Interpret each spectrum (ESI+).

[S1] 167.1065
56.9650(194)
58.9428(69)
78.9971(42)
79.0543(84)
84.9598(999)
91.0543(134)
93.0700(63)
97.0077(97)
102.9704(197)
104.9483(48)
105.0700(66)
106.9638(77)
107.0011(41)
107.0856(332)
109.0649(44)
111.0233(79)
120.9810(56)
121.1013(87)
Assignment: Tentative composition C10H15O2+. A better scan would help confirm this. Much of the strong signal is not assigned to this ion. The spectrum may be mixed. RT 273 s. Energy setting: 60.

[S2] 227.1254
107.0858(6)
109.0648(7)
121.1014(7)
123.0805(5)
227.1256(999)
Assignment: C10H20NaO4+; most likely C10H20O4 as [M+Na]+. No structure assigned. A better scan would help confirm this. RT 277 s. Energy setting: 60.

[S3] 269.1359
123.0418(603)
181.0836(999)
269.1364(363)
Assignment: Peaks explained: 181.0836 C8H14NaO3+, 123.0418 C5H8NaO2+. Tentative composition C12H22NaO5+. RT 277 s. Energy setting: 60.

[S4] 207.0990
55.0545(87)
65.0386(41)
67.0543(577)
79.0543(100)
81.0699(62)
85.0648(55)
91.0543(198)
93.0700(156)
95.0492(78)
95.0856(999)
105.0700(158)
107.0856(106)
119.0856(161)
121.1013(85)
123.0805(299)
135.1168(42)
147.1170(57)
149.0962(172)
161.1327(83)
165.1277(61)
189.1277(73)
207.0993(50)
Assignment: Tentative composition C10H16NaO3+. A better scan would help confirm this. The spectrum may be mixed. RT 278 s. Energy setting: 60.

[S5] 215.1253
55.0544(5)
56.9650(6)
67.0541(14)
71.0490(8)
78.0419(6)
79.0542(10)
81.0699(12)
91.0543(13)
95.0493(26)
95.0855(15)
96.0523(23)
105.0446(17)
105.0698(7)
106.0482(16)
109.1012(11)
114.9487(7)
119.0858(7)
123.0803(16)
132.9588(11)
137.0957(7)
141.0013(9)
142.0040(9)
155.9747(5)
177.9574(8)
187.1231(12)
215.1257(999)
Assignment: By mass alone: 105.0446 C6H5N2+. RT 279 s. Energy setting: 60.

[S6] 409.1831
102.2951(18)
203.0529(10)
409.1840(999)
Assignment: Composition C19H30NaO8+; not identified further. A better scan would help confirm this. RT 279 s. Energy setting: 60.

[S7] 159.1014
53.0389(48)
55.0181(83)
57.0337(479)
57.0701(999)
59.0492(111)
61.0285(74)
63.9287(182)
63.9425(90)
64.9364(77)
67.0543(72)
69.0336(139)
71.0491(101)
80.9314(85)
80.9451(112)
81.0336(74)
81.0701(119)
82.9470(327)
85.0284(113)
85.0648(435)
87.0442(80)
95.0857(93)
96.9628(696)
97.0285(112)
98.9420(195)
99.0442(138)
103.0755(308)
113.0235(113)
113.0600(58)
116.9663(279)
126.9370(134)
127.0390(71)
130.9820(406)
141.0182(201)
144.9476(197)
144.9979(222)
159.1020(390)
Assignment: Peaks explained: 103.0755 C5H11O2+, 85.0648 C5H9O+, 57.0701 C4H9+, 57.0337 C3H5O+. C8H15O3+; most likely C8H14O3 as [M+H]+. No structure assigned. RT 279 s. Energy setting: 60.

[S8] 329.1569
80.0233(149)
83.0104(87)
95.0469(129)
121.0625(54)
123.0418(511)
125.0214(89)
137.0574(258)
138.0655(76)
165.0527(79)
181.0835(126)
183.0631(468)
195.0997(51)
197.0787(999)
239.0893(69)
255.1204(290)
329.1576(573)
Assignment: Fragments: 197.0787 C8H14NaO4+, 183.0631 C7H12NaO4+, 123.0418 C5H8NaO2+. C14H26NaO7+; most likely C14H26O7 as [M+Na]+. No structure assigned. RT 280 s. Energy setting: 60.

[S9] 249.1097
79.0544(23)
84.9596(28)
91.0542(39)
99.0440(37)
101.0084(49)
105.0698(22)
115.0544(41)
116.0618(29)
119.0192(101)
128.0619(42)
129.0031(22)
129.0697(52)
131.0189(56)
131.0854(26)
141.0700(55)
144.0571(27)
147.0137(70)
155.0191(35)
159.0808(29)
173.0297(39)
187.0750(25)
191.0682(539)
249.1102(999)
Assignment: C12H18NaO4+; most likely C12H18O4 as [M+Na]+. No structure assigned. A better scan would help confirm this. RT 283 s. Energy setting: 60.
Chance of each structure for C12H18O4 [M+Na]+: CC(=O)CC1CCC2OC3COCC2(C3)O1 (12%); CC1(C)OC2CC3CC(=O)OC3CC2(C)O1 (6%); CC1(C)OC2C(O1)C1(C)CC(=O)CC2(C)O1 (4%); CC1(C)OC2C=CC3OC(C)(C)OC3C2O1 (3%); something else (75%)

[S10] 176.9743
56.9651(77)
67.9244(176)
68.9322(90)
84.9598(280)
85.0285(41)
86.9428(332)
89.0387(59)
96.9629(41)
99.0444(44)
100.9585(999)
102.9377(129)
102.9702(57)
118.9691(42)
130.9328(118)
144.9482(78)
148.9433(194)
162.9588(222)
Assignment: Likely inorganic or metal-containing ion. RT 283 s. Energy setting: 60.

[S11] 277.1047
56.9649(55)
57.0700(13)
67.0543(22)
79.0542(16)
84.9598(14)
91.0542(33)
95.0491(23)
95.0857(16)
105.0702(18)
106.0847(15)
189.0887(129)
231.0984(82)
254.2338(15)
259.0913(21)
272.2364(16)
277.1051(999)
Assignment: Fragment formulas: 231.0984 C12H16NaO3+, 189.0887 C10H14NaO2+. C13H18NaO5+; most likely C13H18O5 as [M+Na]+. No structure assigned. RT 285 s. Energy setting: 60.
Chance of each structure for C13H18O5 [M+Na]+: CC12CCC3CCCC4CC(=O)OC(O1)C34OO2 (5%); CC1OC(C)(C(=O)O)OC1C=CC=CC=CCO (in silico) (5%); something else (90%)

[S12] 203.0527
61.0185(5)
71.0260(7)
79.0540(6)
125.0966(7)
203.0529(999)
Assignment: Tentative composition C6H12NaO6+. A better scan would help confirm this. RT 285 s. Energy setting: 60.

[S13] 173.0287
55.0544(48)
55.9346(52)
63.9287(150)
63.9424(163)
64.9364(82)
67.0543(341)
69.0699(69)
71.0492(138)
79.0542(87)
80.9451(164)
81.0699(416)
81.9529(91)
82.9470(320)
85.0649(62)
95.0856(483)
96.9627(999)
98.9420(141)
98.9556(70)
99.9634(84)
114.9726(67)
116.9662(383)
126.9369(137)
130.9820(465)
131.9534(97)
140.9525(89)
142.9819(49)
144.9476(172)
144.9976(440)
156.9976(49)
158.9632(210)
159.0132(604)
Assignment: Likely inorganic or metal-containing ion. The spectrum may be mixed. RT 286 s. Energy setting: 60.

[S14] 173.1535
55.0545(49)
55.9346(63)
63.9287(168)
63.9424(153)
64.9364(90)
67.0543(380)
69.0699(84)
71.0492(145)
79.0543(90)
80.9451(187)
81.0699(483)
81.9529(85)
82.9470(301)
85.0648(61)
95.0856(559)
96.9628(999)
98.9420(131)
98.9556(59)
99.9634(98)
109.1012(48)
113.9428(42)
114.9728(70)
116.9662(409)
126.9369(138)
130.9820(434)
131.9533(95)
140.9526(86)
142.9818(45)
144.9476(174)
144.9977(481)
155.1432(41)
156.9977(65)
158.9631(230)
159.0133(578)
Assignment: C10H21O2+; most likely C10H20O2 as [M+H]+. No structure assigned. Much of the strong signal is not assigned to this ion. The spectrum may be mixed. RT 287 s. Energy setting: 60.

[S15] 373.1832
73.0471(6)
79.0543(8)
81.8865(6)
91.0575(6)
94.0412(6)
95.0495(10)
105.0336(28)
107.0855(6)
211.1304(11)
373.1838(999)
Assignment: Formula candidates: C16H30NaO8+ (score 0.58, explains 72%). Top candidate: [M+Na]+ of C16H30O8. Assuming C16H30NaO8+: peaks explained: 211.1304 C10H20NaO3+, 105.0336 C7H5O+, 95.0495 C6H7O+. Neutral losses: C6H10O5 to 211.1304. RT 287 s. Energy setting: 60.

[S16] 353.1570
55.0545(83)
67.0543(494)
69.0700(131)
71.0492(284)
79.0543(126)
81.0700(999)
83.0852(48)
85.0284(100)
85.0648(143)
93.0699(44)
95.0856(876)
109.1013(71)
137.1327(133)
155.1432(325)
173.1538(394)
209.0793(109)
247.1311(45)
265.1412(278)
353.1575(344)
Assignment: Tentative composition C16H26NaO7+. This spectrum alone may not be enough to confirm it. The spectrum may be mixed. RT 288 s. Energy setting: 60.

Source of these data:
MS platform: Thermo Q Exactive Orbitrap
Run type: pooled QC
Method: positive mode, data-dependent top5 MS2
Sample: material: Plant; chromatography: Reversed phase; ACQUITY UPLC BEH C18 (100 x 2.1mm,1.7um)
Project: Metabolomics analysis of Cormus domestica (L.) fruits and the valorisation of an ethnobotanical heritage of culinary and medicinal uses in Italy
